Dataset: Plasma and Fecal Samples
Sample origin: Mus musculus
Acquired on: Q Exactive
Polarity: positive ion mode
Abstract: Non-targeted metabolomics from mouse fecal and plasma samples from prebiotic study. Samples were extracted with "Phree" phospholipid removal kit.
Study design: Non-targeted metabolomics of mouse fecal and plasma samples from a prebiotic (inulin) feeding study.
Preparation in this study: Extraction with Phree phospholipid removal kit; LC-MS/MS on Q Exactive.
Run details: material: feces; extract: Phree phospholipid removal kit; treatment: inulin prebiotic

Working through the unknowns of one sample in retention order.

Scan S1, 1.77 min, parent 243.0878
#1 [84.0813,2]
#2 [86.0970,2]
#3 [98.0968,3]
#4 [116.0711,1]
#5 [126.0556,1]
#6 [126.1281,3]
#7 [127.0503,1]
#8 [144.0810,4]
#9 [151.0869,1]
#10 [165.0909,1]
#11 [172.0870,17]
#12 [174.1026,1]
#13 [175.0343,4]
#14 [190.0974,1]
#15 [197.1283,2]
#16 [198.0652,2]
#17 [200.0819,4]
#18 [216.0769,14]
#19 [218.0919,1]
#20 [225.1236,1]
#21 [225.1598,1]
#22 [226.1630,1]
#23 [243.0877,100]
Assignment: Tentatively lumichrome, Cc1cc2nc3[nH]c(=O)[nH]c(=O)c3nc2cc1C (C12H10N4O2, [M+H]+).
Peak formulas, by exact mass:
  126.0556 C6H8NO2+ (C6H3N3 lost)
  127.0503 C5H7N2O2+ (C7H4N2 lost)
  144.0810 C10H10N+ (C2HN3O2 lost)
  172.0870 C10H10N3+ (C2HNO2 lost)
  200.0819 C11H10N3O+ (HNCO lost)
  216.0769 C11H10N3O2+ (HCN lost)
  243.0877 precursor
Structure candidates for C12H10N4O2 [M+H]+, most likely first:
  lumichrome, Cc1cc2nc3[nH]c(=O)[nH]c(=O)c3nc2cc1C (0.59)
  8,9-dimethyl-1H-pyrimido[5,4-c]cinnoline-2,4-dione, Cc1cc2nnc3c(=O)[nH]c(=O)[nH]c3c2cc1C (0.06)
  Cc1cc2nc3[nH]c(=O)c(=O)[nH]c3nc2cc1C (0.05)
  not listed (0.30)

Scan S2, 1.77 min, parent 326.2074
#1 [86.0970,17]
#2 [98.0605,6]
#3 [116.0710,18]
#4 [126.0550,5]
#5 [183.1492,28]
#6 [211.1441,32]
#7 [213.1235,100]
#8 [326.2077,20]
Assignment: Tentatively Ile-Pro-Pro, CCC(C)C(N)C(=O)N1CCCC1C(=O)N1CCCC1C(=O)O or a related isomer (C16H27N3O4, [M+H]+). Class: Polypeptides.
Peak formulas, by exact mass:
  86.0970 C5H12N+
  98.0605 C5H8NO+
  116.0710 C5H10NO2+
  126.0550 C6H8NO2+
  183.1492 C10H19N2O+ (C6H9NO3 lost)
  211.1441 C11H19N2O2+ (C5H9NO2 lost)
  213.1235 C10H17N2O3+ (C6H11NO lost)
  326.2077 precursor
Structure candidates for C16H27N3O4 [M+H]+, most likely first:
  Ile-Pro-Pro, CCC(C)C(N)C(=O)N1CCCC1C(=O)N1CCCC1C(=O)O (0.24)
  Leu-Pro-Pro, CC(C)CC(N)C(=O)N1CCCC1C(=O)N1CCCC1C(=O)O (0.22)
  not listed (0.54)

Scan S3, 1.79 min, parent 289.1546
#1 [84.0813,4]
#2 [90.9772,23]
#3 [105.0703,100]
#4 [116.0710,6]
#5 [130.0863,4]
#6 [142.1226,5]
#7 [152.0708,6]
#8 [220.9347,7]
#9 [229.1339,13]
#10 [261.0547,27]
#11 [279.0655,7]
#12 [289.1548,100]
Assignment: Tentative composition C16H21N2O3+. This spectrum alone may not be enough to confirm it.
Peak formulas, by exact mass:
  84.0813 C5H10N+
  105.0703 C8H9+ (C8H12N2O3 lost)
  116.0710 C5H10NO2+ (C11H11NO lost)
  130.0863 C6H12NO2+ (C10H9NO lost)
  142.1226 C8H16NO+ (C8H5NO2 lost)
  152.0708 C8H10NO2+ (C8H11NO lost)
  229.1339 C14H17N2O+ (C2H4O2 lost)
  289.1548 precursor

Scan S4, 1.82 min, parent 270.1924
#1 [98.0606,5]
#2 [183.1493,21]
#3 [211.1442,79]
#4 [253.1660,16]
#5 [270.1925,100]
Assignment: Tentatively cyclo(L-Leu-Arg), CC(C)CC1NC(=O)C(CCCNC(=N)N)NC1=O or a related isomer (C12H23N5O2, [M+H]+). Class: Carboxylic acids and derivatives.
Peak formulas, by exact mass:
  98.0606 C5H8NO+ (C7H16N4O lost)
  183.1493 C10H19N2O+ (C2H5N3O lost)
  211.1442 C11H19N2O2+ (CH5N3 lost)
  253.1660 C12H21N4O2+ (NH3 lost)
  270.1925 precursor
Structure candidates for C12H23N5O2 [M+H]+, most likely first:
  cyclo(L-Leu-Arg), CC(C)CC1NC(=O)C(CCCNC(=N)N)NC1=O (0.36)
  CCC(C)C1NC(=O)C(CCCNC(=N)N)NC1=O (in silico) (0.08)
  not listed (0.56)

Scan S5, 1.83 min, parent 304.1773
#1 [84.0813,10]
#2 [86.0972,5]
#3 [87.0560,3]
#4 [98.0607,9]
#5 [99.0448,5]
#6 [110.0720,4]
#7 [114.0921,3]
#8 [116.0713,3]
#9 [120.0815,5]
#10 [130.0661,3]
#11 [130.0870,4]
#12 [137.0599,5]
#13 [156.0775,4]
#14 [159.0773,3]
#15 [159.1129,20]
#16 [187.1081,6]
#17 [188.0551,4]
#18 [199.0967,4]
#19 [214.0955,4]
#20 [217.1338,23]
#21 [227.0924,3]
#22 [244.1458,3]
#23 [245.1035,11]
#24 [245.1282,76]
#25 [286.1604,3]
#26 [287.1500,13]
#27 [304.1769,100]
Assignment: [M+H]+ of C15H21N5O2; probably N=C(N)NCCCC1NC(=O)C(Cc2ccccc2)NC1=O or a near isomer. Class: Carboxylic acids and derivatives. This scan alone may not settle the call.
Peak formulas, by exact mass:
  84.0813 C5H10N+
  86.0972 C5H12N+
  87.0560 C3H7N2O+
  98.0607 C5H8NO+
  99.0448 C5H7O2+
  110.0720 C5H8N3+ (C10H14N2O2 lost)
  114.0921 C6H12NO+ (C9H10N4O lost)
  116.0713 C5H10NO2+ (C10H12N4 lost)
  120.0815 C8H10N+ (C7H12N4O2 lost)
  130.0661 C9H8N+ (C6H14N4O2 lost)
  130.0870 C6H12NO2+ (C9H10N4 lost)
  137.0599 C8H9O2+ (C7H13N5 lost)
  156.0775 C6H10N3O2+ (C9H12N2 lost)
  159.1129 C7H15N2O2+ (C8H7N3 lost)
  217.1338 C13H17N2O+ (C2H5N3O lost)
  227.0924 C12H11N4O+ (C3H11NO lost)
  244.1458 C14H18N3O+ (CH4N2O lost)
  245.1035 C12H13N4O2+ (C3H9N lost)
  245.1282 C14H17N2O2+ (CH5N3 lost)
  287.1500 C15H19N4O2+ (NH3 lost)
  304.1769 precursor
Structure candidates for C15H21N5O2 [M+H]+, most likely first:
  N=C(N)NCCCC1NC(=O)C(Cc2ccccc2)NC1=O (0.70)
  not listed (0.30)

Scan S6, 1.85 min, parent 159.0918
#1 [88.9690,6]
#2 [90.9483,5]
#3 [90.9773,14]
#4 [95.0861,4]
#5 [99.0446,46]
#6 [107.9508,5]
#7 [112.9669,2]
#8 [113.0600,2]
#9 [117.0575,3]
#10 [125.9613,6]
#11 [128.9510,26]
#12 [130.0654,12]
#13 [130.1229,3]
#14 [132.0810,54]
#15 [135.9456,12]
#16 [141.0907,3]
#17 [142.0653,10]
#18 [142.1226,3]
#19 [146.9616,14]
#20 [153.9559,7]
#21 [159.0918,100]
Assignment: Ion formula C10H11N2+; adduct and structure open.

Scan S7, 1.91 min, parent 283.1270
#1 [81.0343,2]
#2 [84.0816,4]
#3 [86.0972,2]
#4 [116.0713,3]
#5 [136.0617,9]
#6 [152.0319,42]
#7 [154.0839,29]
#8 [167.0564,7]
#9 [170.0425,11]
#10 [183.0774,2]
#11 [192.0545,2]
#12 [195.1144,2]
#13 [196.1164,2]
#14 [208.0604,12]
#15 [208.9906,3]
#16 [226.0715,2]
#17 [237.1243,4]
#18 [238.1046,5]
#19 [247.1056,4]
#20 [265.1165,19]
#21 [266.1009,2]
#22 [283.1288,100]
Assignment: Formula candidates: C11H20N2NaO5+ 0.18. Mass differences fit H2O to 265.1165, 2 H2O to 247.1056, C5H7NO3 to 154.0839. Small ions: 116.0713 C5H10NO2+, 84.0816 C5H10N+.

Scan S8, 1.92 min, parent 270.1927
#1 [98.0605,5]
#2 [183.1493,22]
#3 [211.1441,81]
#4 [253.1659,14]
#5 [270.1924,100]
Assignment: Tentatively cyclo(L-Leu-Arg), CC(C)CC1NC(=O)C(CCCNC(=N)N)NC1=O or a related isomer (C12H23N5O2, [M+H]+). Class: Carboxylic acids and derivatives.
Peak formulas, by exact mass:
  98.0605 C5H8NO+ (C7H16N4O lost)
  183.1493 C10H19N2O+ (C2H5N3O lost)
  211.1441 C11H19N2O2+ (CH5N3 lost)
  253.1659 C12H21N4O2+ (NH3 lost)
  270.1924 precursor
Structure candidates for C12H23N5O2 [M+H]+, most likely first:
  cyclo(L-Leu-Arg), CC(C)CC1NC(=O)C(CCCNC(=N)N)NC1=O (0.36)
  CCC(C)C1NC(=O)C(CCCNC(=N)N)NC1=O (in silico) (0.08)
  not listed (0.56)

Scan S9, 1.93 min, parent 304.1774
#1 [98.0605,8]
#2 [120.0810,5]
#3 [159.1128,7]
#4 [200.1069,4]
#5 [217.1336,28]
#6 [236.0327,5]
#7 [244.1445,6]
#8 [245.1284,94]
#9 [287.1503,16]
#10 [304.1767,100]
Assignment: [M+H]+ of C15H21N5O2; probably N=C(N)NCCCC1NC(=O)C(Cc2ccccc2)NC1=O or a near isomer. Class: Carboxylic acids and derivatives.
Peak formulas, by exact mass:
  98.0605 C5H8NO+
  120.0810 C8H10N+ (C7H12N4O2 lost)
  159.1128 C7H15N2O2+ (C8H7N3 lost)
  200.1069 C13H14NO+ (C2H8N4O lost)
  217.1336 C13H17N2O+ (C2H5N3O lost)
  244.1445 C14H18N3O+ (CH4N2O lost)
  245.1284 C14H17N2O2+ (CH5N3 lost)
  287.1503 C15H19N4O2+ (NH3 lost)
  304.1767 precursor
Structure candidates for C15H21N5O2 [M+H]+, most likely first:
  N=C(N)NCCCC1NC(=O)C(Cc2ccccc2)NC1=O (0.74)
  not listed (0.26)

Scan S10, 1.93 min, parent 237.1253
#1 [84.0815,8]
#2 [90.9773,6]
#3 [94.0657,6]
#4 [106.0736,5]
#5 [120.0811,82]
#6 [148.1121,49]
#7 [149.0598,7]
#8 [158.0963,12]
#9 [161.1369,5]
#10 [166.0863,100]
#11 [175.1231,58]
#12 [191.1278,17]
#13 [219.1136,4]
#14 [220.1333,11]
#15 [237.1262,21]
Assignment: Ion C12H17N2O3+, likely [M+H]+ of C12H16N2O3; structure open.
Peak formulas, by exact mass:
  84.0815 C5H10N+ (C7H7NO3 lost)
  94.0657 C6H8N+ (C6H9NO3 lost)
  120.0811 C8H10N+ (C4H7NO3 lost)
  148.1121 C10H14N+ (C2H3NO3 lost)
  149.0598 C9H9O2+ (C3H8N2O lost)
  158.0963 C11H12N+ (CH5NO3 lost)
  166.0863 C9H12NO2+ (C3H5NO lost)
  175.1231 C11H15N2+ (CH2O3 lost)
  219.1136 C12H15N2O2+ (H2O lost)
  237.1262 precursor

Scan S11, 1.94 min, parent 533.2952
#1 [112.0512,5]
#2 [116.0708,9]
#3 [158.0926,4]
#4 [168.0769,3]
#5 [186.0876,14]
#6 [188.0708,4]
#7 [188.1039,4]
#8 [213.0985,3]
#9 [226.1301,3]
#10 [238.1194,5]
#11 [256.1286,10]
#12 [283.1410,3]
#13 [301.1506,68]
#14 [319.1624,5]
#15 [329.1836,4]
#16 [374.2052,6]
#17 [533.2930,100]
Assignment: Small ions: 158.0926 C6H12N3O2+, 116.0708 C5H10NO2+.

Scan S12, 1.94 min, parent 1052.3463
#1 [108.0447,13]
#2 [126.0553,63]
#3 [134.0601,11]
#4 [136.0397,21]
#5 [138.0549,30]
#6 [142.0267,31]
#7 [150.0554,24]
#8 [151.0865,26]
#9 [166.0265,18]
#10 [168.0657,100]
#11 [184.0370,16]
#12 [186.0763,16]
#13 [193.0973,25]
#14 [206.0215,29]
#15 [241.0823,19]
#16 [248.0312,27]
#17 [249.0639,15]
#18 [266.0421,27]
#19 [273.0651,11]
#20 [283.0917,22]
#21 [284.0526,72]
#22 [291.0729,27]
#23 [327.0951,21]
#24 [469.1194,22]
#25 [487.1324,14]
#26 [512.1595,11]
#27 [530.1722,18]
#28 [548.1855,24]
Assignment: Small ions: 168.0657 C8H10NO3+, 126.0553 C6H8NO2+, 108.0447 C6H6NO+.

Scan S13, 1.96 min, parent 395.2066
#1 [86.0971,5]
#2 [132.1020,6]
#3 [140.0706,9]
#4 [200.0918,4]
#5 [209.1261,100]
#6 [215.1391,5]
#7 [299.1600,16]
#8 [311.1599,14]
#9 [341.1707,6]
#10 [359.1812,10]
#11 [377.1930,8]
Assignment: Small ions: 132.1020 C6H14NO2+, 86.0971 C5H12N+.

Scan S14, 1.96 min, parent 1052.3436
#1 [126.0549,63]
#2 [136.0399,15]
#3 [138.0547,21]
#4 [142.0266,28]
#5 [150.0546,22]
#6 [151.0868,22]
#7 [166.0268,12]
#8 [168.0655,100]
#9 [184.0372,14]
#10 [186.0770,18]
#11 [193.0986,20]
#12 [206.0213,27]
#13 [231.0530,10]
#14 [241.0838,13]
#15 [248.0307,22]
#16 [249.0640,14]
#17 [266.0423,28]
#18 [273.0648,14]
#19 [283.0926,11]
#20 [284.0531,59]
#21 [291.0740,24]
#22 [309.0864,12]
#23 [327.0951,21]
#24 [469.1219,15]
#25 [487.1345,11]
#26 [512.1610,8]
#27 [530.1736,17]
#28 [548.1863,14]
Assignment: Small ions: 151.0868 C8H11N2O+.

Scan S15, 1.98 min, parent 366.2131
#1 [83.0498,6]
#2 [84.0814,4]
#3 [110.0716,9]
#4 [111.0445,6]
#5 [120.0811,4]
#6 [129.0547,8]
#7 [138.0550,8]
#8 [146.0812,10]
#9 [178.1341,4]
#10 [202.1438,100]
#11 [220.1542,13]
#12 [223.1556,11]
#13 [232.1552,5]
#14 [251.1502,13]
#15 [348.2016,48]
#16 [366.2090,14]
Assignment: Tentative composition C17H28N5O4+. This spectrum alone may not be enough to confirm it.
Peak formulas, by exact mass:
  83.0498 C5H7O+
  84.0814 C5H10N+
  110.0716 C5H8N3+
  111.0445 C6H7O2+
  120.0811 C8H10N+
  129.0547 C6H9O3+
  138.0550 C7H8NO2+
  146.0812 C6H12NO3+
  178.1341 C10H16N3+ (C7H12N2O4 lost)
  202.1438 C10H20NO3+ (C7H8N4O lost)
  220.1542 C10H22NO4+ (C7H6N4 lost)
  223.1556 C11H19N4O+ (C6H9NO3 lost)
  251.1502 C12H19N4O2+ (C5H9NO2 lost)
Structure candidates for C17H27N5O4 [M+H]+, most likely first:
  CCC(C)C(NC(=O)C1CCCN1)C(=O)NC(Cc1cnc[nH]1)C(=O)O (0.10)
  CC(C)CC(NC(=O)C1CCCN1)C(=O)NC(Cc1cnc[nH]1)C(=O)O (0.04)
  not listed (0.86)

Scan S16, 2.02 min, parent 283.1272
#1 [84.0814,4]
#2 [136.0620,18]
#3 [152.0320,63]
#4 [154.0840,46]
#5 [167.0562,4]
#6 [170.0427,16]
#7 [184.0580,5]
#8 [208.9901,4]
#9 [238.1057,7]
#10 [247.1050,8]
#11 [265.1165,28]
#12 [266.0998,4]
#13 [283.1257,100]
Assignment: Formula candidates: C11H20N2NaO5+ 0.14. Mass differences fit H2O to 265.1165, CH3NO to 238.1057, C5H7NO3 to 154.0840. Small ions: 136.0620 C5H6N5+, 84.0814 C5H10N+. Commonly read as 136.0620 (protonated adenine), though other structures fit.

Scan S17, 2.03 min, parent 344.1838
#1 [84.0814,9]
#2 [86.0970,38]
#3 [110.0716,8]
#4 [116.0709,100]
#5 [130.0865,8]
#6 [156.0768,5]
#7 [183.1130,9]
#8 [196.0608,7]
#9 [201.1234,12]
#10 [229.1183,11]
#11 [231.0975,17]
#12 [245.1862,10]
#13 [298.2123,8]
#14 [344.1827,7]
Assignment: Tentatively Leu-Asp-Pro, CC(C)CC(N)C(=O)NC(CC(=O)O)C(=O)N1CCCC1C(=O)O or a related isomer (C15H25N3O6, [M+H]+). Class: Polypeptides.
Peak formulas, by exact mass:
  84.0814 C5H10N+
  86.0970 C5H12N+
  110.0716 C5H8N3+
  116.0709 C5H10NO2+
  130.0865 C6H12NO2+
  156.0768 C6H10N3O2+ (C9H16O4 lost)
  183.1130 C9H15N2O2+ (C6H11NO4 lost)
  196.0608 C9H10NO4+ (C6H16N2O2 lost)
  201.1234 C9H17N2O3+ (C6H9NO3 lost)
  229.1183 C10H17N2O4+ (C5H9NO2 lost)
  231.0975 C9H15N2O5+ (C6H11NO lost)
  245.1862 C12H25N2O3+ (C3HNO3 lost)
  344.1827 precursor
Structure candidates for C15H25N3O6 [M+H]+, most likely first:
  Ile-Asp-Pro, CCC(C)C(N)C(=O)NC(CC(=O)O)C(=O)N1CCCC1C(=O)O (0.18)
  Leu-Asp-Pro, CC(C)CC(N)C(=O)NC(CC(=O)O)C(=O)N1CCCC1C(=O)O (0.17)
  not listed (0.65)

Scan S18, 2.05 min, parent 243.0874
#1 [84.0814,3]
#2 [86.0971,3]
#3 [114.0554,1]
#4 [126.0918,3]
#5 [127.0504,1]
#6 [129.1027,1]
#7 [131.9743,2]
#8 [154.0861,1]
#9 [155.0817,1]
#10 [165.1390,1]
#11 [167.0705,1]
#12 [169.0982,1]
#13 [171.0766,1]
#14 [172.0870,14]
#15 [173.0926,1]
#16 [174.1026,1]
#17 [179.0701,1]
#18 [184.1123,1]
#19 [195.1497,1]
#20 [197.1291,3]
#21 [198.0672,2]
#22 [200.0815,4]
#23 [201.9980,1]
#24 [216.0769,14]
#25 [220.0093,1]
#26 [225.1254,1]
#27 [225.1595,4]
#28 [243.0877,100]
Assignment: Tentatively lumichrome, Cc1cc2nc3[nH]c(=O)[nH]c(=O)c3nc2cc1C (C12H10N4O2, [M+H]+). Class: Pteridines and derivatives.
Peak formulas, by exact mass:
  127.0504 C5H7N2O2+ (C7H4N2 lost)
  172.0870 C10H10N3+ (C2HNO2 lost)
  198.0672 C11H8N3O+ (CH3NO lost)
  200.0815 C11H10N3O+ (HNCO lost)
  216.0769 C11H10N3O2+ (HCN lost)
  243.0877 precursor
Structure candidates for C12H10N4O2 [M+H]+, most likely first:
  lumichrome, Cc1cc2nc3[nH]c(=O)[nH]c(=O)c3nc2cc1C (0.56)
  9,10-dimethylbenzo[g]pteridine-2,4-dione, Cc1cccc2nc3c(=O)[nH]c(=O)nc-3n(C)c12 (0.05)
  7,9-dimethyl-1H-benzo[g]pteridine-2,4-dione, Cc1cc(C)c2nc3[nH]c(=O)[nH]c(=O)c3nc2c1 (0.05)
  not listed (0.34)

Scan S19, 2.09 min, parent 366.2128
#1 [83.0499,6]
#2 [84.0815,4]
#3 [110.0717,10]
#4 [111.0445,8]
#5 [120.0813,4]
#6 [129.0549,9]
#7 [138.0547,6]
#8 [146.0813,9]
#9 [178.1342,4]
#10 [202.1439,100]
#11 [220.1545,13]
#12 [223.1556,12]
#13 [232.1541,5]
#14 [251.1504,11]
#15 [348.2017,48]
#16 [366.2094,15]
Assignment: Formula candidates: C16H32NO8+ 0.88. Under C16H32NO8+: peaks explained: 348.2017 C16H30NO7+, 251.1504 C11H23O6+, 232.1541 C11H22NO4+, 220.1545 C10H22NO4+, 202.1439 C10H20NO3+, 146.0813 C6H12NO3+, 138.0547 C7H8NO2+, 129.0549 C6H9O3+, 120.0813 C8H10N+, 111.0445 C6H7O2+, 84.0815 C5H10N+, 83.0499 C5H7O+. Mass differences fit H2O to 348.2017, C6H10O4 to 220.1545.
